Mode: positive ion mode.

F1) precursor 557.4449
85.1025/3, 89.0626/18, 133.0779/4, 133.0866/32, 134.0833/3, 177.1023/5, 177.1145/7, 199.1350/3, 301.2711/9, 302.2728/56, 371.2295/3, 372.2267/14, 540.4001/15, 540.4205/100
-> Precursor loses NH3 to 540.4205. The ion is C28H62NO9+. The selected precursor is its M+1 isotope peak. RT = 32.5 min

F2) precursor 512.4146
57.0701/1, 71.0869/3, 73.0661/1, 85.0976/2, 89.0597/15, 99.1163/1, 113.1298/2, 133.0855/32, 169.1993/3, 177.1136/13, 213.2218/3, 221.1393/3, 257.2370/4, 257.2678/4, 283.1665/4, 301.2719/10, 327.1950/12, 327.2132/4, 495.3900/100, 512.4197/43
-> Precursor loses NH3 to 495.3900. By mass alone: 89.0597 C4H9O2+. No formula scored well. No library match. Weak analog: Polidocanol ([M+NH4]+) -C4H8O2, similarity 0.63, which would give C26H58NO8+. RT = 32.6 min

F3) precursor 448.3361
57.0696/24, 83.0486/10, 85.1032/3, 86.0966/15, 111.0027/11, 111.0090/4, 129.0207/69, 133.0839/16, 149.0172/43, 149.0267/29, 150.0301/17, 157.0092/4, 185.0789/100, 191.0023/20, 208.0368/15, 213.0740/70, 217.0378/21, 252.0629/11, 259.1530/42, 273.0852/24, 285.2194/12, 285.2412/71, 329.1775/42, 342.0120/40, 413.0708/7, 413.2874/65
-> By mass alone: 86.0966 C5H12N+, 57.0696 C4H9+. No formula scored well. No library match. RT = 32.8 min

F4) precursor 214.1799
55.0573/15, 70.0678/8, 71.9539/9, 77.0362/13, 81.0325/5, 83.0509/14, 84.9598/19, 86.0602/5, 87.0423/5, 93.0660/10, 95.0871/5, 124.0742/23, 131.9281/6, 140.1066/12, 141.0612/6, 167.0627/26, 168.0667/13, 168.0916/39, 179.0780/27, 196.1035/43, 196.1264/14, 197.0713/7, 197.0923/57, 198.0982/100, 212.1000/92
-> Tentative composition C12H24NO2+. Much of the strong signal is not assigned to this ion. RT = 32.9 min

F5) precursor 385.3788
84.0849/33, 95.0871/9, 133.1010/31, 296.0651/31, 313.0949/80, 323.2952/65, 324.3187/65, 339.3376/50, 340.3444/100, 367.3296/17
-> Precursor loses C2H6O to 339.3376. By mass alone: 133.1010 C10H13+. No formula scored well. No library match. RT = 32.9 min

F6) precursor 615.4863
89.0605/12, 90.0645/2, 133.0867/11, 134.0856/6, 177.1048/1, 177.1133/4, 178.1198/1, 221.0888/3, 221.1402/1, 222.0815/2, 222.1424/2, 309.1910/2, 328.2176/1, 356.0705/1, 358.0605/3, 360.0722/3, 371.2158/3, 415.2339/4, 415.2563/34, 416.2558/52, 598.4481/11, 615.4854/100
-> Tentative composition C31H68NO10+. The selected precursor is its M+1 isotope peak. RT = 33.0 min

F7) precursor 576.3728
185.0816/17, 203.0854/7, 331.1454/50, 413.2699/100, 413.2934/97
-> Tentative formulas, best first: C29H54NO10+, score 0.29. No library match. RT = 33.1 min

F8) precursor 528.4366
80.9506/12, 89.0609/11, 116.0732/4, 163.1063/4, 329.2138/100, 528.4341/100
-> Tentative composition C27H60NO8+. The selected precursor is its M+2 isotope peak. RT = 33.2 min

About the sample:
Source given for the study: vinegar
Acquired on: Agilent 5977B,  TripleTOF5600
This injection: material: commercial vinegar
Dataset: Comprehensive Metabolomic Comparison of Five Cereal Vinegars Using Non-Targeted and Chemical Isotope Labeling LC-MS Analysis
Tags: GC-MS, LC-MS
Accession: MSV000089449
